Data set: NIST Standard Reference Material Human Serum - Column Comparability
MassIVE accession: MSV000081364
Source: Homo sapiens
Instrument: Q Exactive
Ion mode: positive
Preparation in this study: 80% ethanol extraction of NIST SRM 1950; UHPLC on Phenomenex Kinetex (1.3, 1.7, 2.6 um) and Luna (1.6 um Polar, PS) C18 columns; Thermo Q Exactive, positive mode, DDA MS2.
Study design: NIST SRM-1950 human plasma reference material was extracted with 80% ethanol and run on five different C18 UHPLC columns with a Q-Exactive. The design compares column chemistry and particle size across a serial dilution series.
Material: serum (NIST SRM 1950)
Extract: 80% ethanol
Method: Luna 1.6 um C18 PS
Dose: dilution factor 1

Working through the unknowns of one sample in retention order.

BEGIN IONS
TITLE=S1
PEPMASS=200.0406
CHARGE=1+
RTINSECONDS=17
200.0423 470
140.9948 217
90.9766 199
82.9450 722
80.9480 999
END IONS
Likely inorganic or metal-containing ion.

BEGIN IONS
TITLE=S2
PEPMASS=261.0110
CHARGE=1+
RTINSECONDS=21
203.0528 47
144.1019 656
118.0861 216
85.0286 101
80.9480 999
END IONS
Neutral losses: C6H12O6 to 80.9480. No confident formula. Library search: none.

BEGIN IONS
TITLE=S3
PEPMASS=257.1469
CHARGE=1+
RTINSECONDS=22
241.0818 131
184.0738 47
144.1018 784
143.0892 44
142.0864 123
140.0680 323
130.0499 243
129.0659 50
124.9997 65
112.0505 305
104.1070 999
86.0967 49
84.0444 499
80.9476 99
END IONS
Tentative composition C10H22N2NaO4+. Another ion of the same compound would help confirm this.
Annotated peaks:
- 84.0444 = C4H6NO+ loss of C6H16NNaO3
- 86.0967 = C5H12N+ loss of C5H10NNaO4
- 104.1070 = C5H14NO+ loss of C5H8NNaO3
- 129.0659 = C5H9N2O2+ loss of C5H13NaO2
- 130.0499 = C5H8NO3+ loss of C5H14NNaO
- 140.0680 = C5H11NNaO2+ loss of C5H11NO2
- 142.0864 = C7H12NO2+ loss of C3H10NNaO2
- 144.1018 = C7H14NO2+ loss of C3H8NNaO2

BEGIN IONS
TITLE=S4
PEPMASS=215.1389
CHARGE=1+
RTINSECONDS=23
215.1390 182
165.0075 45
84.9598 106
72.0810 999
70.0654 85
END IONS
Likely formula C10H18N2O3 ([M+H]+, ion C10H19N2O3+). This scan alone may not settle the call.
Annotated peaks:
- 70.0654 = C4H8N+ loss of C6H11NO3
- 72.0810 = C4H10N+ loss of C6H9NO3
- 215.1390 = precursor

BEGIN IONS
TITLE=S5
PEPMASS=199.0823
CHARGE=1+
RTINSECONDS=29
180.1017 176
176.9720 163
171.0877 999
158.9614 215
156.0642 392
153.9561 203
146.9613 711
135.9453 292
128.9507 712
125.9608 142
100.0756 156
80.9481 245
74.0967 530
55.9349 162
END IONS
Likely formula C7H10N4O3 ([M+H]+, ion C7H11N4O3+). Much of the strong signal is not assigned to this ion.

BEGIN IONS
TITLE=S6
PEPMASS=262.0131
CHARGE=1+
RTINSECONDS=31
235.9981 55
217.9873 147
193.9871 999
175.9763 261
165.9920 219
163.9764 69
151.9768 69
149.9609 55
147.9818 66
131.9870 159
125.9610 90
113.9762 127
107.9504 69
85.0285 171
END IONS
Likely inorganic or metal-containing ion.

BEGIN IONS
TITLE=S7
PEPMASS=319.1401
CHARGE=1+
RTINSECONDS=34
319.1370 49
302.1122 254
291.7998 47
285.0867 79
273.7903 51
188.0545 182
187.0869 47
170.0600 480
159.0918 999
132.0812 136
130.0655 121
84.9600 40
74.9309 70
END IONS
[M+H]+ of C15H18N4O4; probably Trp-Asn, NC(=O)CC(NC(=O)C(N)Cc1c[nH]c2ccccc12)C(=O)O or a near isomer.
Annotated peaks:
- 130.0655 = C9H8N+ loss of C6H11N3O4
- 132.0812 = C9H10N+ loss of C6H9N3O4
- 159.0918 = C10H11N2+ loss of C5H8N2O4
- 170.0600 = C11H8NO+ loss of C4H11N3O3
- 187.0869 = C11H11N2O+ loss of C4H8N2O3
- 188.0545 = C5H8N4O4+•
- 302.1122 = C15H16N3O4+ loss of NH3
- 319.1370 = precursor
Possible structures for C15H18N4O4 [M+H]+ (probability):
- Trp-Asn, NC(=O)CC(NC(=O)C(N)Cc1c[nH]c2ccccc12)C(=O)O (0.76)
- something else (0.24)

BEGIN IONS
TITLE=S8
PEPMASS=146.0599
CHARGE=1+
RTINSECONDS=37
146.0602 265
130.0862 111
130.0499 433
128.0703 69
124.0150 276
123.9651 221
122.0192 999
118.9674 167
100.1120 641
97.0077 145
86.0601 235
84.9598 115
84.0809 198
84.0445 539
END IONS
Tentative composition C9H8NO+. Much of the strong signal is not assigned to this ion.

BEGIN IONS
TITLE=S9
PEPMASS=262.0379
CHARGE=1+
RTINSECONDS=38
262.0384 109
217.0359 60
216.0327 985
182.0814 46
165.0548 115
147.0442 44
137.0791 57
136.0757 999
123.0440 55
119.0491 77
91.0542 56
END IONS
Likely tyrosine O-sulfate, NC(Cc1ccc(OS(=O)(=O)O)cc1)C(=O)O (C9H11NO6S, [M+H]+).
Annotated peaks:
- 91.0542 = C7H7+ benzyl/tropylium
- 119.0491 = C8H7O+ loss of CH5NO5S
- 123.0440 = C7H7O2+ loss of C2H5NO4S
- 136.0757 = C8H10NO+ tyrosine immonium
- 165.0548 = C9H9O3+ loss of H3NO3S
- 182.0814 = C9H12NO3+ from *Oc1ccc(CC(N)C(=O)O)cc1
- 216.0327 = C8H10NO4S+ loss of CH2O2
- 262.0384 = precursor
Possible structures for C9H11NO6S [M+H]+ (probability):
- tyrosine O-sulfate, NC(Cc1ccc(OS(=O)(=O)O)cc1)C(=O)O (0.77)
- something else (0.23)

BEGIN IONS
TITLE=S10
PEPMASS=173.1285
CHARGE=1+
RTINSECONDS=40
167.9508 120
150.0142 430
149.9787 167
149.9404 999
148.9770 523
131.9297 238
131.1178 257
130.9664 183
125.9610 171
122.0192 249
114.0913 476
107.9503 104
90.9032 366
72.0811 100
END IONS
Likely formula C8H16N2O2 ([M+H]+, ion C8H17N2O2+). Much of the strong signal is not assigned to this ion.

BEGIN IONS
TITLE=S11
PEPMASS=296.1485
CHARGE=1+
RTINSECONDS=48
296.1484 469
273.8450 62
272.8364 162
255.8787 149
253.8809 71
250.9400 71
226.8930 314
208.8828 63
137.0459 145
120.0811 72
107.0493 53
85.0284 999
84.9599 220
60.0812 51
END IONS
Tentative composition C15H22NO5+.
Annotated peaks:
- 60.0812 = C3H10N+
- 85.0284 = C4H5O2+
- 107.0493 = C7H7O+ loss of C8H15NO4
- 120.0811 = C8H10N+ loss of C7H12O5
- 296.1484 = precursor

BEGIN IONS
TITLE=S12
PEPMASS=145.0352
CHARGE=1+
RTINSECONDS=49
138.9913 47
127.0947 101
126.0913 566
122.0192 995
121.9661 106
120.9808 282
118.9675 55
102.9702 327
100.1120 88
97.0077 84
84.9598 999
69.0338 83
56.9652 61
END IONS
No confident formula. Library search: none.

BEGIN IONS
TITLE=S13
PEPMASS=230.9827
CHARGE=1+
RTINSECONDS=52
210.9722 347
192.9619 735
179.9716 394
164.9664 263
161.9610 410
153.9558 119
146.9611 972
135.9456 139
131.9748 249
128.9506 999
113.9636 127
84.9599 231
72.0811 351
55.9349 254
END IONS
Likely inorganic or metal-containing ion.

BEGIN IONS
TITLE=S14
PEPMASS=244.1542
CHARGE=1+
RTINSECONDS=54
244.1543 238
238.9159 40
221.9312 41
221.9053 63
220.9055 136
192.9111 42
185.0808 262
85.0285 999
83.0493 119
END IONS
Tentative composition C12H22NO4+. This spectrum alone may not be enough to confirm it.
Annotated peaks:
- 83.0493 = C5H7O+ loss of C7H15NO3
- 85.0285 = C4H5O2+ loss of C8H17NO2
- 185.0808 = C9H13O4+ loss of C3H9N
- 244.1543 = precursor

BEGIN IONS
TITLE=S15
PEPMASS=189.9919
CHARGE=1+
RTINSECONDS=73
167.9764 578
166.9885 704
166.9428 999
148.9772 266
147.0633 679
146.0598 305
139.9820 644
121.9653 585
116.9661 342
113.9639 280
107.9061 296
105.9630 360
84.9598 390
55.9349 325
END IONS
Likely inorganic or metal-containing ion.

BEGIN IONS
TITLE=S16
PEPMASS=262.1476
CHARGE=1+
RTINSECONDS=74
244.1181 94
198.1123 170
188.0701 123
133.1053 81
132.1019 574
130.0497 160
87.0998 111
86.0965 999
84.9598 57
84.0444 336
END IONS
Likely formula C11H20N2O5 ([M+H]+, ion C11H21N2O5+). The selected precursor is its M+1 isotope peak.

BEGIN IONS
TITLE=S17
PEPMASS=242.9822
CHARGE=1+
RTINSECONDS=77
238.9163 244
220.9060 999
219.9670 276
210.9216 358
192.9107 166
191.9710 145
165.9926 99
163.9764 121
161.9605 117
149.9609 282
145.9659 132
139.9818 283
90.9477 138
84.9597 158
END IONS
Likely inorganic or metal-containing ion.

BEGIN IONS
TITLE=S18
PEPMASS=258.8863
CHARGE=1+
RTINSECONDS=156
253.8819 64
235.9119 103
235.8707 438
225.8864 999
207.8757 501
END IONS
Likely iron adduct ion: Fe2C4H5NO5+.

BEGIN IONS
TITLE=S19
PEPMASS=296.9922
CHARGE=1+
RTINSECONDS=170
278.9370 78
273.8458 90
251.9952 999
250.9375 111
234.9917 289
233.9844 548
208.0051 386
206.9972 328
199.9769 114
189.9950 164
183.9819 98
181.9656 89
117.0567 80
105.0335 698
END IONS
Likely iron adduct ion: FeC10H11NO6+.

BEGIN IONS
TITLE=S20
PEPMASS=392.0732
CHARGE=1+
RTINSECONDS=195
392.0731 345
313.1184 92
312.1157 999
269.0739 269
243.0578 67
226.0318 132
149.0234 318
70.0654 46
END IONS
Likely formula C17H17N3O4S2 ([M+H]+, ion C17H18N3O4S2+). Class: Benzothiazepines.
Annotated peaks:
- 70.0654 = C4H8N+
- 149.0234 = C8H5O3+
- 243.0578 = C13H11N2OS+ loss of C4H7NO3S
- 269.0739 = C15H13N2OS+ loss of C2H5NO3S
- 312.1157 = C17H18N3OS+ loss of SO3
- 392.0731 = precursor
Possible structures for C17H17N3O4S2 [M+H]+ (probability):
- O=S(=O)(O)Oc1ccc2c(c1)Sc1ccccc1C(N1CCNCC1)=N2 (in silico) (0.19)
- something else (0.81)

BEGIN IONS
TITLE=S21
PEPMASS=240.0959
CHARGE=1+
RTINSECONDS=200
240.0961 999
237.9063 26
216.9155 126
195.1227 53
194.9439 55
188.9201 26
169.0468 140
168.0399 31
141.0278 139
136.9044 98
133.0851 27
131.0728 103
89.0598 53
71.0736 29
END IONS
Small ions: 168.0399 C6H6N3O3+, 89.0598 C4H9O2+. No confident formula. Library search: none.

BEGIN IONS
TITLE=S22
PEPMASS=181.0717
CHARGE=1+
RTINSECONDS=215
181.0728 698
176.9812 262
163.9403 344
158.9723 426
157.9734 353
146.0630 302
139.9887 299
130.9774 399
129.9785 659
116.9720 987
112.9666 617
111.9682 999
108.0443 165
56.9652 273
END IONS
Tentative composition C7H9N4O2+. This spectrum alone may not be enough to confirm it. Much of the strong signal is not assigned to this ion.

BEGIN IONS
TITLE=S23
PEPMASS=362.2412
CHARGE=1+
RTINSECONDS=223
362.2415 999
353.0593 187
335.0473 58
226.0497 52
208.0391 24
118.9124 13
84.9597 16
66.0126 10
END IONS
Composition C18H33N3NaO3+; not identified further. Another ion of the same compound would help confirm this.

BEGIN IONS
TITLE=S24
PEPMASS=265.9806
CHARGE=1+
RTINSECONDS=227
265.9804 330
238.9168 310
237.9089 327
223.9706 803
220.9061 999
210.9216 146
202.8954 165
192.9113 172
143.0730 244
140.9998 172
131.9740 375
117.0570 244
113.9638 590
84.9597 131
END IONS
Likely inorganic or metal-containing ion.

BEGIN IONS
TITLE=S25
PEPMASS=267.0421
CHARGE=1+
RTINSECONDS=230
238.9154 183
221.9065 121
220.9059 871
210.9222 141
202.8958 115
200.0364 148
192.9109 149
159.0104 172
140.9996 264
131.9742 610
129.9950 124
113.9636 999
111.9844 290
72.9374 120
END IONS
Likely iron adduct ion: FeC10H15N2O3+.

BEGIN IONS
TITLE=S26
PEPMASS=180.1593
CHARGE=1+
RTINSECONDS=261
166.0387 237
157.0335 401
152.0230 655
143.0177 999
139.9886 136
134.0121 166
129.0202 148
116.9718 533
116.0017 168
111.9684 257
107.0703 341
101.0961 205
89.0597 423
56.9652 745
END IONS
Tentative composition C8H22NO3+. Much of the strong signal is not assigned to this ion.

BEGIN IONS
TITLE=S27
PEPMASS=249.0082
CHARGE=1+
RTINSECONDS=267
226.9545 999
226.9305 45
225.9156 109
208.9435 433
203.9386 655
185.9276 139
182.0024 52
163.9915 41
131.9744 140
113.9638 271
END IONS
Likely inorganic or metal-containing ion.

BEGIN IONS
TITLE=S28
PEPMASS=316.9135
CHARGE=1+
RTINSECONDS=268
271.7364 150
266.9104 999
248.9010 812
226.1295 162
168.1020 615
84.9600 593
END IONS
Likely inorganic or metal-containing ion. This scan alone may not settle the call.

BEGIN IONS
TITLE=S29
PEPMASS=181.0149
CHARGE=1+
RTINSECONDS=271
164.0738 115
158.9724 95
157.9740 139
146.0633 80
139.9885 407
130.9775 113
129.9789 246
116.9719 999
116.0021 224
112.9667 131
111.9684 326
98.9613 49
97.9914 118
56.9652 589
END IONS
Likely inorganic or metal-containing ion.
